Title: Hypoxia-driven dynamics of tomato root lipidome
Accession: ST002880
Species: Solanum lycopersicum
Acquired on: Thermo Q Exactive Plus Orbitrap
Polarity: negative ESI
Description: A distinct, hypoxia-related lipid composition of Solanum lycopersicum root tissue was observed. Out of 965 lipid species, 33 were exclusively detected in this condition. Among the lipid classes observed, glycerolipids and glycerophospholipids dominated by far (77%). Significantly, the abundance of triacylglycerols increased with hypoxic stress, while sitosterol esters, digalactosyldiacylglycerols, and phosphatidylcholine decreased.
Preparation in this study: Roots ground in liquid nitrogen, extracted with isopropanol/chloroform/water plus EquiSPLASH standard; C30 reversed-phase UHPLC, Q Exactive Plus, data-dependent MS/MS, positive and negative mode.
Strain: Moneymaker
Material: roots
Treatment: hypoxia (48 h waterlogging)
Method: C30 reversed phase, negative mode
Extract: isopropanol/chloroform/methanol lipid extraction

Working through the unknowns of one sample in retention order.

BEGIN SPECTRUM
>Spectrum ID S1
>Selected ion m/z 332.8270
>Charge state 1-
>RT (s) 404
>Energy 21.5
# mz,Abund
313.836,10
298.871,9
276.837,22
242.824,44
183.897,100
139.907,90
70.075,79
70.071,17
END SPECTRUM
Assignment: Likely inorganic or metal-containing ion.

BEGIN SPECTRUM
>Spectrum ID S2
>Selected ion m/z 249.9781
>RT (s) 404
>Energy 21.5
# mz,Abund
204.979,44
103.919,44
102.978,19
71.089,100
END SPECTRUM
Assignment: Likely inorganic or metal-containing ion. This scan alone may not settle the call. The spectrum may be mixed.

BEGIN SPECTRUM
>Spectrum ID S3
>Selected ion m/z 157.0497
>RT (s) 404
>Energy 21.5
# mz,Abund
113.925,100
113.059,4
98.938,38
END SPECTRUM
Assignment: Likely inorganic or metal-containing ion. The spectrum may be mixed.

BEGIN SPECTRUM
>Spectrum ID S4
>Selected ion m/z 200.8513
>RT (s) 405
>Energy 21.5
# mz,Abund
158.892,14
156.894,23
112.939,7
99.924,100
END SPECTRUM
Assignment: Likely inorganic or metal-containing ion. This scan alone may not settle the call. The spectrum may be mixed.

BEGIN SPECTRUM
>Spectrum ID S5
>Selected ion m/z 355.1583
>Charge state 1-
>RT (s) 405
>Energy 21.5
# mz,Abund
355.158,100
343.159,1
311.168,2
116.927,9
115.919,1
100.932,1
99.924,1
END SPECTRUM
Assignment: Probably not a sample metabolite as such: iron adduct ion, FeC17H31O4-.

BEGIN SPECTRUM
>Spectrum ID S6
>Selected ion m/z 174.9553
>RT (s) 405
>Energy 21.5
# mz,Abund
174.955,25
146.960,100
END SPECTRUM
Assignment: Likely inorganic or metal-containing ion.

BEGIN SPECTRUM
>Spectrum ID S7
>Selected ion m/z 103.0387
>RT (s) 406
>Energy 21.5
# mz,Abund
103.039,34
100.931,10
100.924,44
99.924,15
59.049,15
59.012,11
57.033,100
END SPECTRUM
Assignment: Losses from the precursor: CH2O2 to 57.033. No confident formula. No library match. The spectrum may be mixed.

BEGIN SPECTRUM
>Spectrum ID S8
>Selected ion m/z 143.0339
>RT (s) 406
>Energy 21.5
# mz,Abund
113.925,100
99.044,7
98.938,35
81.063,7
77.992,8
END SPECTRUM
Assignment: Likely inorganic or metal-containing ion. The spectrum may be mixed.
